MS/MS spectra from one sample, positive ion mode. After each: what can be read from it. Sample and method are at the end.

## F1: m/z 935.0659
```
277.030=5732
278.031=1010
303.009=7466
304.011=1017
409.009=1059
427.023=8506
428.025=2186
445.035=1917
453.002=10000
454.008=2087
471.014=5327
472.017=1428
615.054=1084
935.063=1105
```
[M+H]+ of C41H26O26; a weak lead is O=C1Oc2cc3c(c(O)c2O)-c2c(cc(O)c(O)c2O)C(=O)OC2C(O)OC4COC(=O)c5cc(c(O)c(O)c5-c5c(cc(O)c(O)c5O)C(=O)OC4C2OC3=O)Oc2c1cc(O)c(O)c2O or something close to it. It comes off at 1.9 min.

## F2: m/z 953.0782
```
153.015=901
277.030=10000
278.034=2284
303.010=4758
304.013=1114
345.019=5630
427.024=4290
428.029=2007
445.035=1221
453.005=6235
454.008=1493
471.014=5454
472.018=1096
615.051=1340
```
[M+H]+ of C41H28O27; a weak lead is O=C(O)c1cc(O)c(O)c(O)c1Oc1c(O)cc2c(c1O)-c1c(cc(O)c(O)c1O)C(=O)OC1C(COC2=O)OC(O)C2OC(=O)c3cc(O)c(O)c(O)c3-c3c(cc(O)c(O)c3O)C(=O)OC21 or something close to it. It comes off at 2.5 min.

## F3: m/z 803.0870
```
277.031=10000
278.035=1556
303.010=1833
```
Tentative composition C34H27O23+. It comes off at 1.2 min.
Peak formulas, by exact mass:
- 277.031 = C13H9O7+

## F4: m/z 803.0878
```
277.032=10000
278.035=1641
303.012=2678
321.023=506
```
Tentative composition C34H27O23+. It comes off at 1.0 min.
Peak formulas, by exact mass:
- 277.032 = C13H9O7+
- 321.023 = C14H9O9+

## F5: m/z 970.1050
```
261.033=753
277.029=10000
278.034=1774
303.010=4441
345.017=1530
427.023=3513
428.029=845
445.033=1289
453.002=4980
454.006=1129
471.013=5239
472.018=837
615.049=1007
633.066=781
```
[M+NH4]+ of C41H28O27; a weak lead is O=C(O)c1cc(O)c(O)c(O)c1Oc1c(O)cc2c(c1O)-c1c(cc(O)c(O)c1O)C(=O)OC1C(COC2=O)OC(O)C2OC(=O)c3cc(O)c(O)c(O)c3-c3c(cc(O)c(O)c3O)C(=O)OC21 or something close to it. It comes off at 1.9 min.

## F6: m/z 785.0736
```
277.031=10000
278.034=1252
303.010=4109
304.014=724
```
C34H25O22+; most likely C34H24O22 as [M+H]+. No structure assigned. It comes off at 1.2 min.
Peak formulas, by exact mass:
- 277.031 = C13H9O7+
Candidates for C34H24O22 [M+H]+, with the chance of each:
- 30% Pedunculagin, O=C1OCC2OC(O)C3OC(=O)c4cc(O)c(O)c(O)c4-c4c(cc(O)c(O)c4O)C(=O)OC3C2OC(=O)c2cc(O)c(O)c(O)c2-c2c1cc(O)c(O)c2O
- 70% something else

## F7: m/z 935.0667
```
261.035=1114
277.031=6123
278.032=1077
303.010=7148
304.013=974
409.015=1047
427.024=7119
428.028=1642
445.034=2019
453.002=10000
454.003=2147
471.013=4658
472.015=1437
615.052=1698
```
[M+H]+ of C41H26O26; a weak lead is O=C1Oc2cc3c(c(O)c2O)-c2c(cc(O)c(O)c2O)C(=O)OC2C(O)OC4COC(=O)c5cc(c(O)c(O)c5-c5c(cc(O)c(O)c5O)C(=O)OC4C2OC3=O)Oc2c1cc(O)c(O)c2O or something close to it. It comes off at 1.9 min.
Peak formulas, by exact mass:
- 277.031 = C13H9O7+

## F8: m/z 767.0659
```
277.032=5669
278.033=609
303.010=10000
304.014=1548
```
Tentative composition C34H23O21+. It comes off at 1.2 min.
Peak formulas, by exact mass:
- 277.032 = C13H9O7+
Candidates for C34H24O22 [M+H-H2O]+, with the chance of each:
- 25% Pedunculagin, O=C1OCC2OC(O)C3OC(=O)c4cc(O)c(O)c(O)c4-c4c(cc(O)c(O)c4O)C(=O)OC3C2OC(=O)c2cc(O)c(O)c(O)c2-c2c1cc(O)c(O)c2O
- 75% something else

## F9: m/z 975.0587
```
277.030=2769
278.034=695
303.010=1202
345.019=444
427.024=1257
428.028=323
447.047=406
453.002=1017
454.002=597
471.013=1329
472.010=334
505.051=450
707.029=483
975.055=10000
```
C41H28NaO27+; most likely C41H28O27 as [M+Na]+. No structure assigned. Another ion of the same compound would help confirm this. It comes off at 2.0 min.

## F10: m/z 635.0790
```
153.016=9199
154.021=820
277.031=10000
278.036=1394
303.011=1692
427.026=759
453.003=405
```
C27H23O18+; most likely C27H22O18 as [M+H]+. No structure assigned. Class: Tannins. It comes off at 1.3 min.
Peak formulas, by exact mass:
- 153.016 = C7H5O4+
- 277.031 = C13H9O7+
- 427.026 = C20H11O11+
Candidates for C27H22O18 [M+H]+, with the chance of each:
- 30% Corilagin, O=C(OC1OC2COC(=O)c3cc(O)c(O)c(O)c3-c3c(cc(O)c(O)c3O)C(=O)OC(C2O)C1O)c1cc(O)c(O)c(O)c1
- 9% Strictinin, O=C(OC1OC2COC(=O)c3cc(O)c(O)c(O)c3-c3c(cc(O)c(O)c3O)C(=O)OC2C(O)C1O)c1cc(O)c(O)c(O)c1
- 3% O=C(OC(C(=O)CO)C1OC(=O)c2cc(O)c(O)c(O)c2-c2c(cc(O)c(O)c2O)C(=O)OCC1O)c1cc(O)c(O)c(O)c1
- 58% something else

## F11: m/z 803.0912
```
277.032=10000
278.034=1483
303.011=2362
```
Tentative composition C34H27O23+. It comes off at 1.0 min.
Peak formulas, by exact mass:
- 277.032 = C13H9O7+

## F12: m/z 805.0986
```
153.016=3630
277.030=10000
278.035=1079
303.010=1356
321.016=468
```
C34H29O23+; most likely C34H28O23 as [M+H]+. No structure assigned. It comes off at 2.0 min.
Peak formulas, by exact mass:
- 153.016 = C7H5O4+

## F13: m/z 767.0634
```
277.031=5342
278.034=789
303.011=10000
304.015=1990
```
Tentative composition C34H23O21+. It comes off at 1.2 min.
Peak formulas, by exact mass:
- 277.031 = C13H9O7+
Candidates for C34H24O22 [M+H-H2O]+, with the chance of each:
- 25% Pedunculagin, O=C1OCC2OC(O)C3OC(=O)c4cc(O)c(O)c(O)c4-c4c(cc(O)c(O)c4O)C(=O)OC3C2OC(=O)c2cc(O)c(O)c(O)c2-c2c1cc(O)c(O)c2O
- 75% something else

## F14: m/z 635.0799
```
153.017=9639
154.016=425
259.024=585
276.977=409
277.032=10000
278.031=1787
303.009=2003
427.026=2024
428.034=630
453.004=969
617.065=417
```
C27H23O18+; most likely C27H22O18 as [M+H]+. No structure assigned. It comes off at 1.2 min.
Peak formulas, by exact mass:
- 153.017 = C7H5O4+
- 259.024 = C13H7O6+
- 277.032 = C13H9O7+
- 427.026 = C20H11O11+
Candidates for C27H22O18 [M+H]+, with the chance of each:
- 30% Corilagin, O=C(OC1OC2COC(=O)c3cc(O)c(O)c(O)c3-c3c(cc(O)c(O)c3O)C(=O)OC(C2O)C1O)c1cc(O)c(O)c(O)c1
- 9% Strictinin, O=C(OC1OC2COC(=O)c3cc(O)c(O)c(O)c3-c3c(cc(O)c(O)c3O)C(=O)OC2C(O)C1O)c1cc(O)c(O)c(O)c1
- 3% O=C(OC(C(=O)CO)C1OC(=O)c2cc(O)c(O)c(O)c2-c2c(cc(O)c(O)c2O)C(=O)OCC1O)c1cc(O)c(O)c(O)c1
- 58% something else

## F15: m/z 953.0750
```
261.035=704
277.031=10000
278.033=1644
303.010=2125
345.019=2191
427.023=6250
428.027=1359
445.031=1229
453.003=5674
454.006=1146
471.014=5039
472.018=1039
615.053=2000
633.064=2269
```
[M+H]+ of C41H28O27; a weak lead is O=C(O)c1cc(O)c(O)c(O)c1Oc1c(O)cc2c(c1O)-c1c(cc(O)c(O)c1O)C(=O)OC1C(COC2=O)OC(O)C2OC(=O)c3cc(O)c(O)c(O)c3-c3c(cc(O)c(O)c3O)C(=O)OC21 or something close to it. It comes off at 1.4 min.
Peak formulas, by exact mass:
- 277.031 = C13H9O7+

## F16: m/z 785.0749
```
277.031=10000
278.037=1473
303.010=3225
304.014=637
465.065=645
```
C34H25O22+; most likely C34H24O22 as [M+H]+. No structure assigned. Class: Tannins. It comes off at 1.2 min.
Peak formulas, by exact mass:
- 277.031 = C13H9O7+
Candidates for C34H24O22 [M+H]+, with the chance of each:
- 30% Pedunculagin, O=C1OCC2OC(O)C3OC(=O)c4cc(O)c(O)c(O)c4-c4c(cc(O)c(O)c4O)C(=O)OC3C2OC(=O)c2cc(O)c(O)c(O)c2-c2c1cc(O)c(O)c2O
- 70% something else

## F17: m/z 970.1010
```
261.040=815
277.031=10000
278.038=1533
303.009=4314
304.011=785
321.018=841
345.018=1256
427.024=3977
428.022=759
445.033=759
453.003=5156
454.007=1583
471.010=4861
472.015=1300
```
[M+NH4]+ of C41H28O27; a weak lead is O=C(O)c1cc(O)c(O)c(O)c1Oc1c(O)cc2c(c1O)-c1c(cc(O)c(O)c1O)C(=O)OC1C(COC2=O)OC(O)C2OC(=O)c3cc(O)c(O)c(O)c3-c3c(cc(O)c(O)c3O)C(=O)OC21 or something close to it. This scan alone may not settle the call. It comes off at 2.0 min.
Peak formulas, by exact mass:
- 261.040 = C13H9O6+
- 277.031 = C13H9O7+
- 428.022 = C19H10NO11+

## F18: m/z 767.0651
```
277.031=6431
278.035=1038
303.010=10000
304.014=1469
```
Tentative composition C34H23O21+. Class: Tannins. It comes off at 1.2 min.
Peak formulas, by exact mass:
- 277.031 = C13H9O7+
Candidates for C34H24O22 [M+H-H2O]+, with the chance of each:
- 25% Pedunculagin, O=C1OCC2OC(O)C3OC(=O)c4cc(O)c(O)c(O)c4-c4c(cc(O)c(O)c4O)C(=O)OC3C2OC(=O)c2cc(O)c(O)c(O)c2-c2c1cc(O)c(O)c2O
- 75% something else

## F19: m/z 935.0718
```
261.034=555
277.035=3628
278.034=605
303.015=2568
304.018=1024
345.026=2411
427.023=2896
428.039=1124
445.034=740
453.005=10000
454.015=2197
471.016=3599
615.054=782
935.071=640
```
[M+H]+ of C41H26O26; a weak lead is O=C1Oc2cc3c(c(O)c2O)-c2c(cc(O)c(O)c2O)C(=O)OC2C(O)OC4COC(=O)c5cc(c(O)c(O)c5-c5c(cc(O)c(O)c5O)C(=O)OC4C2OC3=O)Oc2c1cc(O)c(O)c2O or something close to it. Class: Tannins. It comes off at 1.1 min.
Peak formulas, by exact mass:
- 277.035 = C13H9O7+
- 935.071 = C41H27O26+ (precursor)

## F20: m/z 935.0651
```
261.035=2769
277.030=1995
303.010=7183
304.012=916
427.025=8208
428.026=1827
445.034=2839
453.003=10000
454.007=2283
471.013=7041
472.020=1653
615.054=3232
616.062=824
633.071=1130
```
[M+H]+ of C41H26O26; a weak lead is O=C1Oc2cc3c(c(O)c2O)-c2c(cc(O)c(O)c2O)C(=O)OC2C(O)OC4COC(=O)c5cc(c(O)c(O)c5-c5c(cc(O)c(O)c5O)C(=O)OC4C2OC3=O)Oc2c1cc(O)c(O)c2O or something close to it. Class: Tannins. It comes off at 1.4 min.
Peak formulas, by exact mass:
- 261.035 = C13H9O6+

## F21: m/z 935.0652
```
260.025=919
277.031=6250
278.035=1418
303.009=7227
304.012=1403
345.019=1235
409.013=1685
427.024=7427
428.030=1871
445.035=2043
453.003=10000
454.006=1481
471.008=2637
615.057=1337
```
[M+H]+ of C41H26O26; a weak lead is O=C1Oc2cc3c(c(O)c2O)-c2c(cc(O)c(O)c2O)C(=O)OC2C(O)OC4COC(=O)c5cc(c(O)c(O)c5-c5c(cc(O)c(O)c5O)C(=O)OC4C2OC3=O)Oc2c1cc(O)c(O)c2O or something close to it. It comes off at 2.4 min.
Peak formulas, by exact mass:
- 277.031 = C13H9O7+

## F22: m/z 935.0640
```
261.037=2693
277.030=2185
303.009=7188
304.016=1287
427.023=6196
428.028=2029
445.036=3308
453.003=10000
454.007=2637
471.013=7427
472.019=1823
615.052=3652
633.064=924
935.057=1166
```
[M+H]+ of C41H26O26; a weak lead is O=C1Oc2cc3c(c(O)c2O)-c2c(cc(O)c(O)c2O)C(=O)OC2C(O)OC4COC(=O)c5cc(c(O)c(O)c5-c5c(cc(O)c(O)c5O)C(=O)OC4C2OC3=O)Oc2c1cc(O)c(O)c2O or something close to it. It comes off at 1.4 min.
Peak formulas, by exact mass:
- 261.037 = C13H9O6+

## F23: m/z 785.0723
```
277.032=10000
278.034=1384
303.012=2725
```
C34H25O22+; most likely C34H24O22 as [M+H]+. No structure assigned. Class: Tannins. It comes off at 1.1 min.
Peak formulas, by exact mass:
- 277.032 = C13H9O7+
Candidates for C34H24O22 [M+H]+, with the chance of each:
- 30% Pedunculagin, O=C1OCC2OC(O)C3OC(=O)c4cc(O)c(O)c(O)c4-c4c(cc(O)c(O)c4O)C(=O)OC3C2OC(=O)c2cc(O)c(O)c(O)c2-c2c1cc(O)c(O)c2O
- 70% something else

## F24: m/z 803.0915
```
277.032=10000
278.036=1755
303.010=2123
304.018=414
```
Tentative composition C34H27O23+. It comes off at 1.0 min.
Peak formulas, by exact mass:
- 277.032 = C13H9O7+

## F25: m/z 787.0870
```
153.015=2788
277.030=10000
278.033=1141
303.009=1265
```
C34H27O22+; most likely C34H26O22 as [M+H]+. No structure assigned. It comes off at 2.0 min.
Candidates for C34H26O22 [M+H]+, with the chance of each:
- 11% Tellimagrandin I, O=C(OC1C(O)OC2COC(=O)c3cc(O)c(O)c(O)c3-c3c(cc(O)c(O)c3O)C(=O)OC2C1OC(=O)c1cc(O)c(O)c(O)c1)c1cc(O)c(O)c(O)c1
- 4% O=C(OCC1OC(OC(=O)c2cc(O)c(O)c(O)c2)C(O)C2OC(=O)c3cc(O)c(O)c(O)c3-c3c(cc(O)c(O)c3O)C(=O)OC12)c1cc(O)c(O)c(O)c1
- 85% something else

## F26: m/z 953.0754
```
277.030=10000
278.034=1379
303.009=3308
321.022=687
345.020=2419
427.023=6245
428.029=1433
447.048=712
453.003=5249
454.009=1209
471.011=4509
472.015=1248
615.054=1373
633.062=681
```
[M+H]+ of C41H28O27; a weak lead is O=C(O)c1cc(O)c(O)c(O)c1Oc1c(O)cc2c(c1O)-c1c(cc(O)c(O)c1O)C(=O)OC1C(COC2=O)OC(O)C2OC(=O)c3cc(O)c(O)c(O)c3-c3c(cc(O)c(O)c3O)C(=O)OC21 or something close to it. It comes off at 2.0 min.
Peak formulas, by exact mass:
- 321.022 = C14H9O9+

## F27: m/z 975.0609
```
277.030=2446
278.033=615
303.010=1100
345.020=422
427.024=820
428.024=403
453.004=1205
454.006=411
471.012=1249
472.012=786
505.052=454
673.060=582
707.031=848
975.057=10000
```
C41H28NaO27+; most likely C41H28O27 as [M+Na]+. No structure assigned. Another ion of the same compound would help confirm this. It comes off at 1.4 min.

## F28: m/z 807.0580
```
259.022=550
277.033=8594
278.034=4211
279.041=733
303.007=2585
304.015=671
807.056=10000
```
C34H24NaO22+; most likely C34H24O22 as [M+Na]+. No structure assigned. It comes off at 1.0 min.
Candidates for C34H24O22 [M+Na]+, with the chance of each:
- 28% Pedunculagin, O=C1OCC2OC(O)C3OC(=O)c4cc(O)c(O)c(O)c4-c4c(cc(O)c(O)c4O)C(=O)OC3C2OC(=O)c2cc(O)c(O)c(O)c2-c2c1cc(O)c(O)c2O
- 3% O=C1OCC2OC(O)C3OC(=O)c4cc(O)c(O)c(O)c4-c4c(cc(O)c(O)c4O)C(=O)OC2C3OC(=O)c2cc(O)c(O)c(O)c2-c2c1cc(O)c(O)c2O
- 69% something else

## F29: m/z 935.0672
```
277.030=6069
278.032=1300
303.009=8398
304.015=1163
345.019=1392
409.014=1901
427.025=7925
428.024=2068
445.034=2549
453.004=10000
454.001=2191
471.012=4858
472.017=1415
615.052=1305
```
C41H27O26+; most likely C41H26O26 as [M+H]+. No structure assigned. This scan alone may not settle the call. It comes off at 2.4 min.
Peak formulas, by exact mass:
- 277.030 = C13H9O7+

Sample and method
Source given for the study: food metagenome
Instrument: maXis
Material: walnut
Dataset: GFOP - subsets - Qemistree
